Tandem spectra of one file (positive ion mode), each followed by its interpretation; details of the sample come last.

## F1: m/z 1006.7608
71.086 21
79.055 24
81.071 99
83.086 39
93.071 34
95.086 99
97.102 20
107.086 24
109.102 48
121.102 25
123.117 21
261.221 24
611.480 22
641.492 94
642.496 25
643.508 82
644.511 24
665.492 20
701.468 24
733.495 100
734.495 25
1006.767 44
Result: Low-mass fragments fit 123.117 C9H15+, 121.102 C9H13+, 109.102 C8H13+, 107.086 C8H11+, 97.102 C7H13+, 95.086 C7H11+, 93.071 C7H9+, 83.086 C6H11+, 81.071 C6H9+, 79.055 C6H7+, 71.086 C5H11+. No confident formula. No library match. Retention time: 12.0 min.

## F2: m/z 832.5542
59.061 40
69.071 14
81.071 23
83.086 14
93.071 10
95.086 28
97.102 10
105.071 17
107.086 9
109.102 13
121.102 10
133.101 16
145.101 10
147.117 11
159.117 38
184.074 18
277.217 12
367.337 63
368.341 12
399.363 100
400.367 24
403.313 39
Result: Low-mass fragments fit 159.117 C12H15+, 147.117 C11H15+, 145.101 C11H13+, 133.101 C10H13+, 121.102 C9H13+, 109.102 C8H13+, 107.086 C8H11+, 105.071 C8H9+, 97.102 C7H13+, 95.086 C7H11+, 93.071 C7H9+, 83.086 C6H11+, 81.071 C6H9+, 69.071 C5H9+, 59.061 C2H7N2+. No confident formula. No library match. Retention time: 12.1 min.

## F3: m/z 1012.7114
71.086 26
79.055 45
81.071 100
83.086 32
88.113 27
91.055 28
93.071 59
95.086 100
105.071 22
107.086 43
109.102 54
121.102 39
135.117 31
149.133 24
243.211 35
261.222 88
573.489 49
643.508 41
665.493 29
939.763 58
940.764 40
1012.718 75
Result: Low-mass fragments fit 149.133 C11H17+, 135.117 C10H15+, 121.102 C9H13+, 109.102 C8H13+, 107.086 C8H11+, 105.071 C8H9+, 95.086 C7H11+, 93.071 C7H9+, 91.055 C7H7+, 88.113 C5H14N+, 83.086 C6H11+, 81.071 C6H9+, 79.055 C6H7+, 71.086 C5H11+. No confident formula. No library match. Retention time: 12.1 min.

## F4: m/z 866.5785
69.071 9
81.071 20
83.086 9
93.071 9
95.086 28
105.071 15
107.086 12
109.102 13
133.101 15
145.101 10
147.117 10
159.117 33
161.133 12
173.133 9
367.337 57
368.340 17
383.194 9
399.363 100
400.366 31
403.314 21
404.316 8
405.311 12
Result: Low-mass fragments fit 173.133 C13H17+, 161.133 C12H17+, 159.117 C12H15+, 147.117 C11H15+, 145.101 C11H13+, 133.101 C10H13+, 109.102 C8H13+, 107.086 C8H11+, 105.071 C8H9+, 95.086 C7H11+, 93.071 C7H9+, 83.086 C6H11+, 81.071 C6H9+, 69.071 C5H9+. No confident formula. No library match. Retention time: 12.1 min.

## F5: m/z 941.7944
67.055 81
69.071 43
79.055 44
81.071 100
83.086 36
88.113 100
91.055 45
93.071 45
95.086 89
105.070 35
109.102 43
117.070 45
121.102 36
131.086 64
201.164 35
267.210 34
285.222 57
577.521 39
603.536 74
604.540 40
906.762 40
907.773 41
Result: Best ion formula, uncertain: C58H105N2O7+. Another ion of the same compound would help confirm this. (p = 0.81). Retention time: 12.1 min.
Peaks: 67.055 C5H7+; 69.071 C5H9+; 79.055 C6H7+; 81.071 C6H9+; 83.086 C6H11+; 88.113 C5H14N+; 91.055 C7H7+; 93.071 C7H9+; 95.086 C7H11+; 105.070 C8H9+; 109.102 C8H13+; 117.070 C9H9+; 121.102 C9H13+; 131.086 C10H11+; 201.164 C15H21+; 267.210 C20H27+; 285.222 C20H29O+; 906.762 C58H100NO6+ (loss of H2O + NH3); 907.773 C58H101NO6+•

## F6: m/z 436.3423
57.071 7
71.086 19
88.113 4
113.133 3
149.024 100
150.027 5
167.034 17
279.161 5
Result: Likely formula C26H42O4 ([M+NH4]+, ion C26H46NO4+). Likely class: Benzene and substituted derivatives. (p = 0.93). Retention time: 12.1 min.
Peaks: 57.071 C4H9+; 71.086 C5H11+; 149.024 C8H5O3+; 167.034 C8H7O4+; 279.161 C16H23O4+ (loss of C10H23N)
Possible structures for C26H42O4 [M+NH4]+ (probability): Dinonyl phthalate, CCCCCCCCCOC(=O)c1ccccc1C(=O)OCCCCCCCCC (11%); Octyl decyl phthalate, CCCCCCCCCCOC(=O)c1ccccc1C(=O)OCCCCCCCC (5%); 1-O-heptyl 2-O-undecyl benzene-1,2-dicarboxylate, CCCCCCCCCCCOC(=O)c1ccccc1C(=O)OCCCCCCC (4%); bis(2-ethylheptyl) benzene-1,2-dicarboxylate, CCCCCC(CC)COC(=O)c1ccccc1C(=O)OCC(CC)CCCCC (3%); other (77%)

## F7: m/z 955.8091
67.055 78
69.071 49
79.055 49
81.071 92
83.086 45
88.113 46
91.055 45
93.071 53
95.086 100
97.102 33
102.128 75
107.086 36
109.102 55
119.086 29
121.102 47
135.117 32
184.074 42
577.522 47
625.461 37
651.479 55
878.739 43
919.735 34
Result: Low-mass fragments fit 135.117 C10H15+, 121.102 C9H13+, 119.086 C9H11+, 109.102 C8H13+, 107.086 C8H11+, 102.128 C6H16N+, 97.102 C7H13+, 95.086 C7H11+, 93.071 C7H9+, 91.055 C7H7+, 88.113 C5H14N+, 83.086 C6H11+, 81.071 C6H9+, 79.055 C6H7+, 69.071 C5H9+, 67.055 C5H7+. No confident formula. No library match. Retention time: 12.1 min.

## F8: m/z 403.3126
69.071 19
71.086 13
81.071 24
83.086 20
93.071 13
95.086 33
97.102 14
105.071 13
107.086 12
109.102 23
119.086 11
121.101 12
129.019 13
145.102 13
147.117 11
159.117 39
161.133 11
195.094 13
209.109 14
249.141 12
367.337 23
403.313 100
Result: Neutral losses: HCl to 367.337. Low-mass fragments fit 161.133 C12H17+, 159.117 C12H15+, 147.117 C11H15+, 145.102 C11H13+, 121.101 C9H13+, 119.086 C9H11+, 109.102 C8H13+, 107.086 C8H11+, 105.071 C8H9+, 97.102 C7H13+, 95.086 C7H11+, 93.071 C7H9+, 83.086 C6H11+, 81.071 C6H9+, 71.086 C5H11+, 69.071 C5H9+. Formula candidates: C27H44Cl+, score 0.08. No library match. Retention time: 12.2 min.

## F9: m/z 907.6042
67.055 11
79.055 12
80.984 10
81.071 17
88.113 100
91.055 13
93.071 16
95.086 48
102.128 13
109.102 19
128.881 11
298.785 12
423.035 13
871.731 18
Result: Low-mass fragments fit 109.102 C8H13+, 102.128 C6H16N+, 95.086 C7H11+, 93.071 C7H9+, 91.055 C7H7+, 88.113 C5H14N+, 81.071 C6H9+, 79.055 C6H7+, 67.055 C5H7+. No confident formula. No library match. Retention time: 12.2 min.

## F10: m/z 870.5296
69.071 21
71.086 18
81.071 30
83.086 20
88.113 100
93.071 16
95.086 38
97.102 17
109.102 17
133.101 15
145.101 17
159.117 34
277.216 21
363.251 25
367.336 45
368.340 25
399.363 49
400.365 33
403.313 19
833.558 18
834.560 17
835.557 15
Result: Neutral losses: HCl to 834.560. Low-mass fragments fit 159.117 C12H15+, 145.101 C11H13+, 133.101 C10H13+, 109.102 C8H13+, 97.102 C7H13+, 95.086 C7H11+, 93.071 C7H9+, 88.113 C5H14N+, 83.086 C6H11+, 81.071 C6H9+, 71.086 C5H11+, 69.071 C5H9+. No confident formula. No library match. Retention time: 12.2 min.

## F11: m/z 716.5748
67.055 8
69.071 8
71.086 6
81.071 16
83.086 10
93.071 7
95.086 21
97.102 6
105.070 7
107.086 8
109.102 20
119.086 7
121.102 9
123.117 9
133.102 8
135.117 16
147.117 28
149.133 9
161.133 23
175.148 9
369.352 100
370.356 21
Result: Low-mass fragments fit 161.133 C12H17+, 149.133 C11H17+, 147.117 C11H15+, 135.117 C10H15+, 133.102 C10H13+, 123.117 C9H15+, 121.102 C9H13+, 119.086 C9H11+, 109.102 C8H13+, 107.086 C8H11+, 105.070 C8H9+, 97.102 C7H13+, 95.086 C7H11+, 93.071 C7H9+, 83.086 C6H11+, 81.071 C6H9+, 71.086 C5H11+, 69.071 C5H9+, 67.055 C5H7+. No confident formula. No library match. Retention time: 12.2 min.

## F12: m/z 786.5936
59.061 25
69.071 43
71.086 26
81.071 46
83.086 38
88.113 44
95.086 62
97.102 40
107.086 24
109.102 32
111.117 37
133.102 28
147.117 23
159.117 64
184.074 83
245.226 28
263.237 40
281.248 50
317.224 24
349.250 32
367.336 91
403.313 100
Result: Low-mass fragments fit 159.117 C12H15+, 147.117 C11H15+, 133.102 C10H13+, 111.117 C8H15+, 109.102 C8H13+, 107.086 C8H11+, 97.102 C7H13+, 95.086 C7H11+, 88.113 C5H14N+, 83.086 C6H11+, 81.071 C6H9+, 71.086 C5H11+, 69.071 C5H9+, 59.061 C2H7N2+. No confident formula. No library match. Retention time: 12.2 min.

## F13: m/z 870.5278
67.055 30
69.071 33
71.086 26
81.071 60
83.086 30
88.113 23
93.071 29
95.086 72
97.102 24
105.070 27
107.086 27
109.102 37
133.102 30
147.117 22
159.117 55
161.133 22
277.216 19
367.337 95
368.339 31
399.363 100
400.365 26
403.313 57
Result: Low-mass fragments fit 161.133 C12H17+, 159.117 C12H15+, 133.102 C10H13+, 109.102 C8H13+, 107.086 C8H11+, 105.070 C8H9+, 97.102 C7H13+, 95.086 C7H11+, 93.071 C7H9+, 88.113 C5H14N+, 83.086 C6H11+, 81.071 C6H9+, 71.086 C5H11+, 69.071 C5H9+, 67.055 C5H7+. No confident formula. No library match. Retention time: 12.3 min.

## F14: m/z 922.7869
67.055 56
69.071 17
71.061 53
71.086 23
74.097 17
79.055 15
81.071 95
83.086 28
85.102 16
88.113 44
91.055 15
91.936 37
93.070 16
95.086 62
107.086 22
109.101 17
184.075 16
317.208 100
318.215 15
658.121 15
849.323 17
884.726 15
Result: Best ion formula, uncertain: C59H104NO6+. (p = 0.80). Retention time: 12.3 min.
Peaks: 67.055 C5H7+; 69.071 C5H9+; 71.086 C5H11+; 79.055 C6H7+; 81.071 C6H9+; 83.086 C6H11+; 85.102 C6H13+; 91.055 C7H7+; 93.070 C7H9+; 95.086 C7H11+; 107.086 C8H11+; 109.101 C8H13+

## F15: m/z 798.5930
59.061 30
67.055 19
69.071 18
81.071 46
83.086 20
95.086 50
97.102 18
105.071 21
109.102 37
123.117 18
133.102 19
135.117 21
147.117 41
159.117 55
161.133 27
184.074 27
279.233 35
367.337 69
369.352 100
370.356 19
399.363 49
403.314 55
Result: Low-mass fragments fit 161.133 C12H17+, 159.117 C12H15+, 147.117 C11H15+, 135.117 C10H15+, 133.102 C10H13+, 123.117 C9H15+, 109.102 C8H13+, 105.071 C8H9+, 97.102 C7H13+, 95.086 C7H11+, 83.086 C6H11+, 81.071 C6H9+, 69.071 C5H9+, 67.055 C5H7+, 59.061 C2H7N2+. No confident formula. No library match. Retention time: 12.3 min.

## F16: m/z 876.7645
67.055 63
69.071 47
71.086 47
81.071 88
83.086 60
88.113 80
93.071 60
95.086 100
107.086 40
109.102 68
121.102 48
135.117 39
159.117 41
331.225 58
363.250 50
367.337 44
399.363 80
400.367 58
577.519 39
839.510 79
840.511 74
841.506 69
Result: Best ion formula, uncertain: C54H102NO7+. A better scan would help confirm this. (p = 0.81). Retention time: 12.3 min.
Peaks: 67.055 C5H7+; 69.071 C5H9+; 71.086 C5H11+; 81.071 C6H9+; 83.086 C6H11+; 93.071 C7H9+; 95.086 C7H11+; 107.086 C8H11+; 109.102 C8H13+; 121.102 C9H13+; 135.117 C10H15+; 159.117 C12H15+; 367.337 C27H43+; 399.363 C28H47O+; 577.519 C37H69O4+

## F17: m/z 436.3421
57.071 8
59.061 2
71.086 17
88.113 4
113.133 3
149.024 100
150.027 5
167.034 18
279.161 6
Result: Likely formula C26H42O4 ([M+NH4]+, ion C26H46NO4+). Likely class: Benzene and substituted derivatives. (p = 0.92). Retention time: 12.4 min.
Peaks: 57.071 C4H9+; 71.086 C5H11+; 149.024 C8H5O3+; 167.034 C8H7O4+; 279.161 C16H23O4+ (loss of C10H23N)
Possible structures for C26H42O4 [M+NH4]+ (probability): Dinonyl phthalate, CCCCCCCCCOC(=O)c1ccccc1C(=O)OCCCCCCCCC (11%); Octyl decyl phthalate, CCCCCCCCCCOC(=O)c1ccccc1C(=O)OCCCCCCCC (5%); 1-O-heptyl 2-O-undecyl benzene-1,2-dicarboxylate, CCCCCCCCCCCOC(=O)c1ccccc1C(=O)OCCCCCCC (4%); bis(2-ethylheptyl) benzene-1,2-dicarboxylate, CCCCCC(CC)COC(=O)c1ccccc1C(=O)OCC(CC)CCCCC (3%); other (77%)

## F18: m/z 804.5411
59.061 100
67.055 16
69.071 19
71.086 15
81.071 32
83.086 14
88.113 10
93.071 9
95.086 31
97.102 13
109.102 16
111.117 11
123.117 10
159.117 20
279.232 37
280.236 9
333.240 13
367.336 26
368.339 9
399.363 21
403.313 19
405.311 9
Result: Low-mass fragments fit 159.117 C12H15+, 123.117 C9H15+, 111.117 C8H15+, 109.102 C8H13+, 97.102 C7H13+, 95.086 C7H11+, 93.071 C7H9+, 88.113 C5H14N+, 83.086 C6H11+, 81.071 C6H9+, 71.086 C5H11+, 69.071 C5H9+, 67.055 C5H7+, 59.061 C2H7N2+. No confident formula. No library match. Retention time: 12.4 min.

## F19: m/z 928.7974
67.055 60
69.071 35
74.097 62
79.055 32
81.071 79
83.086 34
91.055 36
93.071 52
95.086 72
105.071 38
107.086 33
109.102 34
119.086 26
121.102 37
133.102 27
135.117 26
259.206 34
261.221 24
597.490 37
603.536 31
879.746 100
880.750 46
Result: Best ion formula, uncertain: C58H106NO7+. (p = 0.59). Retention time: 12.4 min.
Peaks: 67.055 C5H7+; 69.071 C5H9+; 79.055 C6H7+; 81.071 C6H9+; 83.086 C6H11+; 91.055 C7H7+; 93.071 C7H9+; 95.086 C7H11+; 105.071 C8H9+; 107.086 C8H11+; 109.102 C8H13+; 119.086 C9H11+; 121.102 C9H13+; 133.102 C10H13+; 135.117 C10H15+; 259.206 C18H27O+; 261.221 C18H29O+; 597.490 C39H65O4+; 603.536 C39H71O4+; 879.746 C57H99O6+ (loss of CH7NO)

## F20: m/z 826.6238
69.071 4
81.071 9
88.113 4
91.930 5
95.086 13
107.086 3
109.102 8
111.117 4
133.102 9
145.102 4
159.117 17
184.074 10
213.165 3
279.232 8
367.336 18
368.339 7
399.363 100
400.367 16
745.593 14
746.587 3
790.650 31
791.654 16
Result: Neutral losses: HCl to 790.650. Low-mass fragments fit 159.117 C12H15+, 133.102 C10H13+, 109.102 C8H13+, 95.086 C7H11+, 81.071 C6H9+. No confident formula. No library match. Retention time: 12.4 min.

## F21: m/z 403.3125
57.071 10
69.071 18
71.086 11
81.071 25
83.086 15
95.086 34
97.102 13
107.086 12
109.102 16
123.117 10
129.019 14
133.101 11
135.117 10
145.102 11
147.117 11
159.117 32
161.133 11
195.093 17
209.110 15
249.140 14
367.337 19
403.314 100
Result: Neutral losses: HCl to 367.337. Low-mass fragments fit 161.133 C12H17+, 159.117 C12H15+, 147.117 C11H15+, 145.102 C11H13+, 135.117 C10H15+, 123.117 C9H15+, 109.102 C8H13+, 107.086 C8H11+, 97.102 C7H13+, 95.086 C7H11+, 83.086 C6H11+, 81.071 C6H9+, 71.086 C5H11+, 69.071 C5H9+, 57.071 C4H9+. Formula candidates: C28H39N2+, score 0.10; C27H44Cl+, score 0.09. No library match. Retention time: 12.4 min.

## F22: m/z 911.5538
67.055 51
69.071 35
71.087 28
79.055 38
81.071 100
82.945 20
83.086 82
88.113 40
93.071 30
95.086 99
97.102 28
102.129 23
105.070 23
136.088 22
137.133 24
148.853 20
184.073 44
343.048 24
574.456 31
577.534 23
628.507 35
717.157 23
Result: Low-mass fragments fit 137.133 C10H17+, 105.070 C8H9+, 102.129 C6H16N+, 97.102 C7H13+, 95.086 C7H11+, 93.071 C7H9+, 88.113 C5H14N+, 83.086 C6H11+, 81.071 C6H9+, 79.055 C6H7+, 71.087 C5H11+, 69.071 C5H9+, 67.055 C5H7+. No confident formula. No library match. Retention time: 12.4 min.

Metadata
Organism: Homo sapiens
Sample: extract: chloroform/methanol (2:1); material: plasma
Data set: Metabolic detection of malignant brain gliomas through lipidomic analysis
